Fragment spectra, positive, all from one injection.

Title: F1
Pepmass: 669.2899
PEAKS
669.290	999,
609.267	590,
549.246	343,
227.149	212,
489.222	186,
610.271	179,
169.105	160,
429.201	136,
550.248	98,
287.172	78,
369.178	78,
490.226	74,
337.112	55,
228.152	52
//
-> Losses from the precursor: C2H4O2 to 609.267, C6H12O6 to 489.222. RT = 5.3 min

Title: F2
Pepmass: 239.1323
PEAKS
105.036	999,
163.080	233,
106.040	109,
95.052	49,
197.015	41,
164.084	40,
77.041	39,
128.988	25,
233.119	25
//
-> Ranked ion formulas (unconfirmed): C11H19N4S+ 0.10. RT = 5.7 min

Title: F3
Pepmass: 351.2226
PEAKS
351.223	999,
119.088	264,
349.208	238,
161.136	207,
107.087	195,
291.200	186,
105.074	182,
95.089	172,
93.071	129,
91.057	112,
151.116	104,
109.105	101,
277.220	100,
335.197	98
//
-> Best ion formula, uncertain: C17H32N2NaO4+. Another ion of the same compound would help confirm this. RT = 5.5 min

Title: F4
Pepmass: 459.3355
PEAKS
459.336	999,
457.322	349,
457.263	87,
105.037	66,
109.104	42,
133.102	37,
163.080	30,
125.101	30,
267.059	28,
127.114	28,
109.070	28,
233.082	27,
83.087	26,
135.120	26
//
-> By mass alone: 127.114 C8H15O+, 83.087 C6H11+. RT = 5.8 min

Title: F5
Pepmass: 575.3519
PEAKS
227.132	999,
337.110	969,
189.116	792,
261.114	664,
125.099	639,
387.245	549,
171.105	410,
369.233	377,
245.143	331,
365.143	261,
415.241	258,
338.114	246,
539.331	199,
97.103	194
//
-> Losses from the precursor: 2 H2O to 539.331. By mass alone: 97.103 C7H13+. RT = 5.8 min

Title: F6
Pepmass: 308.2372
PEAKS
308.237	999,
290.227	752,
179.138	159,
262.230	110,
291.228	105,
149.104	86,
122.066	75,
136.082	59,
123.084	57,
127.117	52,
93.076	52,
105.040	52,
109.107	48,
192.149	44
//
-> Ranked ion formulas (unconfirmed): C17H30N3O2+ 0.12. Losses from the precursor: H2O to 290.227, CH2O2 to 262.230. RT = 4.3 min

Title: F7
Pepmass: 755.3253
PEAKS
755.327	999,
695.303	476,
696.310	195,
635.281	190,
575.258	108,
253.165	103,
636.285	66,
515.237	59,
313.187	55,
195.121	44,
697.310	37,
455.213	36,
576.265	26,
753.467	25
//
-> Losses from the precursor: C2H4O2 to 695.303, C6H12O6 to 575.258. RT = 5.5 min

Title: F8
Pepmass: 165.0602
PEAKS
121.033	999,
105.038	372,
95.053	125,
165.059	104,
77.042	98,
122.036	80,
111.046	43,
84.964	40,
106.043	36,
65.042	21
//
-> Ranked ion formulas (unconfirmed): C6H13O3S+ 0.17. Losses from the precursor: C2H4O2 to 105.038. RT = 5.1 min

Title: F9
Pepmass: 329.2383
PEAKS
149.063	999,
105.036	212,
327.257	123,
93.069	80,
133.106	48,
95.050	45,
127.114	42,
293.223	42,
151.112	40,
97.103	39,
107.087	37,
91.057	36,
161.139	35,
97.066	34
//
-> Ranked ion formulas (unconfirmed): C16H33N4OS+ 0.10. RT = 5.8 min

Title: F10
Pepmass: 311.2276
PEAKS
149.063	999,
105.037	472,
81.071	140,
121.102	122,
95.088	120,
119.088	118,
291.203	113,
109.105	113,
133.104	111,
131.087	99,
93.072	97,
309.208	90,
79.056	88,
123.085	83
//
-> By mass alone: 121.102 C9H13+, 93.072 C7H9+, 81.071 C6H9+, 79.056 C6H7+. RT = 5.6 min

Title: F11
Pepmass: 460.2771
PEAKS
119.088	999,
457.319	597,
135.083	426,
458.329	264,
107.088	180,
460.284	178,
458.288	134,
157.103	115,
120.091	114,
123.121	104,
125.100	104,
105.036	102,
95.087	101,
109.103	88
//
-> By mass alone: 109.103 C8H13+, 95.087 C7H11+. RT = 5.8 min

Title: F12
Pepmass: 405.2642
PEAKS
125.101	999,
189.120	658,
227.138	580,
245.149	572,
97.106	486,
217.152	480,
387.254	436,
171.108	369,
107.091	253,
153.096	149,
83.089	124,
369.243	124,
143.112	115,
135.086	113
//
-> The ion is C24H37O5+. This scan alone may not settle the call. Some main peaks are unassigned, so the spectrum may be mixed. RT = 4.7 min

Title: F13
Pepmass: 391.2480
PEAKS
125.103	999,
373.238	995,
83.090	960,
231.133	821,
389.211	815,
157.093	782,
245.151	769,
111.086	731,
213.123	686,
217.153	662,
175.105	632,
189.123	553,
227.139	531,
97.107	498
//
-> Best ion formula, uncertain: C21H36NaO5+. Another ion of the same compound would help confirm this. Some main peaks are unassigned, so the spectrum may be mixed. RT = 4.4 min

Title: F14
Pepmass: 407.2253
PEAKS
251.138	999,
407.224	547 <C18H32N4NaO5+ (precursor)>,
405.249	204,
237.171	196,
293.153	186 <C15H21N2O4+>,
405.211	130,
252.140	119,
149.070	105,
265.157	92,
219.161	89,
389.211	86,
125.103	71 <C5H14N2Na+>,
233.130	69,
257.059	65
//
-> C18H32N4NaO5+; most likely C18H32N4O5 as [M+Na]+. No structure assigned. Another ion of the same compound would help confirm this. Confidence 0.77. RT = 4.2 min

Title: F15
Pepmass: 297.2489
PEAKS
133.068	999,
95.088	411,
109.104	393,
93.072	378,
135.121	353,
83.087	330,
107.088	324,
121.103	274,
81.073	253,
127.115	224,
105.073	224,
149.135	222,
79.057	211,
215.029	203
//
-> By mass alone: 83.087 C6H11+. RT = 5.5 min

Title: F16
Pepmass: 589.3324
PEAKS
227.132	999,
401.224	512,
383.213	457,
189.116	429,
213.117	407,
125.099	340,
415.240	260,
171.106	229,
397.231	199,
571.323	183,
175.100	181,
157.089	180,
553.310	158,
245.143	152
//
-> Losses from the precursor: H2O to 571.323, 2 H2O to 553.310. RT = 5.6 min

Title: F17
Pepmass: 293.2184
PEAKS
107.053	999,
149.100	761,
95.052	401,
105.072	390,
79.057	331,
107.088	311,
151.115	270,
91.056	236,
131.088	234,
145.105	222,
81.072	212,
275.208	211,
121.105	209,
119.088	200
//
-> Losses from the precursor: H2O to 275.208. RT = 5.5 min

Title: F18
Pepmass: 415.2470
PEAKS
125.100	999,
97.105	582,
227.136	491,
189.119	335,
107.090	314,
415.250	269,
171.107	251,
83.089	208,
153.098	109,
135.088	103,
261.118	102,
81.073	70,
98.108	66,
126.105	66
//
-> Best ion formula, uncertain: C23H36NaO5+. Another ion of the same compound would help confirm this. Some main peaks are unassigned, so the spectrum may be mixed. RT = 4.9 min

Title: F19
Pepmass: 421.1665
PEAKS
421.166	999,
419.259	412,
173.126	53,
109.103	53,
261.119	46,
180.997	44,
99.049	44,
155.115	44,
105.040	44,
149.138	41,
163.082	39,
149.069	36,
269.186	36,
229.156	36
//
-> Best ion formula, uncertain: C23H26NaO6+. Another ion of the same compound would help confirm this. RT = 4.5 min

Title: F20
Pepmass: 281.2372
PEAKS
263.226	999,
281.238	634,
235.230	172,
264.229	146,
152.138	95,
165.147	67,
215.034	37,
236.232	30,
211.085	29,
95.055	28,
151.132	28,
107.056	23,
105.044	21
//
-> Losses from the precursor: H2O to 263.226, CH2O2 to 235.230. RT = 4.1 min

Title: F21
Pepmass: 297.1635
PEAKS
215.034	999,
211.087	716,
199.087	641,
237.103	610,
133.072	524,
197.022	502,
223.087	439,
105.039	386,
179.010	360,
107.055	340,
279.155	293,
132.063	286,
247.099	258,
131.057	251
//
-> C18H21N2O2+; most likely C18H20N2O2 as [M+H]+. No structure assigned. Some main peaks are unassigned, so the spectrum may be mixed. RT = 3.8 min

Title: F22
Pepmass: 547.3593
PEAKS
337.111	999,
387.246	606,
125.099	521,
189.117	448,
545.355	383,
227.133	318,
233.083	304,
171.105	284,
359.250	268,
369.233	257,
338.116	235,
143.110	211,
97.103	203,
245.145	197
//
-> By mass alone: 97.103 C7H13+. RT = 5.6 min

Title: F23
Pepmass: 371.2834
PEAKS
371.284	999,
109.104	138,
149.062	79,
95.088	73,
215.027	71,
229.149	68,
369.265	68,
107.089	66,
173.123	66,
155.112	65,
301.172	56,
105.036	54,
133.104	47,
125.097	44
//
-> Best ion formula, uncertain: C21H39O5+. This scan alone may not settle the call. RT = 5.6 min

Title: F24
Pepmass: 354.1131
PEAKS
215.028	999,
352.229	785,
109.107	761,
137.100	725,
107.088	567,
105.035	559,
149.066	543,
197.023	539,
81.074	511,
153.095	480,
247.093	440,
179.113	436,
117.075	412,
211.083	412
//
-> Reads as metal adduct ion. This scan alone may not settle the call. Confidence 0.66. RT = 5.2 min

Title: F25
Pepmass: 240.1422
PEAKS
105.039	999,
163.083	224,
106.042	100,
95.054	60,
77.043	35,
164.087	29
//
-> Ranked ion formulas (unconfirmed): C13H22NOS+ 0.26. RT = 4.6 min

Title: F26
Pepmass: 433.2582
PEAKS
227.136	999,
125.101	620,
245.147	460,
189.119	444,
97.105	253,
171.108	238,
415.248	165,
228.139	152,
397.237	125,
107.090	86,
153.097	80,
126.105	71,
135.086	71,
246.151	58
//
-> Losses from the precursor: H2O to 415.248, 2 H2O to 397.237. RT = 4.9 min

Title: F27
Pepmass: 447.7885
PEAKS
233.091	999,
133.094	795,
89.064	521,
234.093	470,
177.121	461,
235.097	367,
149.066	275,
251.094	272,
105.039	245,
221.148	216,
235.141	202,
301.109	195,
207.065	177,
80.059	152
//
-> Not annotated. RT = 3.8 min

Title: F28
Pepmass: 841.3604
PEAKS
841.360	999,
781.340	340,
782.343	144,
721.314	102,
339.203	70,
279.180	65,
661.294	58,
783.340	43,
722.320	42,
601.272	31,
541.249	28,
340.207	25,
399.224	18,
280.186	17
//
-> Losses from the precursor: C2H4O2 to 781.340, C6H12O6 to 661.294. RT = 5.7 min

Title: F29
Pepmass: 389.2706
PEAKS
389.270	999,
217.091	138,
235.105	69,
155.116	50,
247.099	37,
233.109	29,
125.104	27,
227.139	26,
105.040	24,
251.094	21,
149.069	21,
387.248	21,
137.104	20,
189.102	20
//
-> Best ion formula, uncertain: C24H37O4+. This scan alone may not settle the call. RT = 4.2 min

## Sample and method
Organism: Homo sapiens
Acquired on: maXis
Preparation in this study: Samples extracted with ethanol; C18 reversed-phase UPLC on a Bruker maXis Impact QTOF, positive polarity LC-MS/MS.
Clinical group: healthy late preterm infant
Material: oral cavity swab
Method: C18 RP-UPLC maXis Impact positive mode
Repository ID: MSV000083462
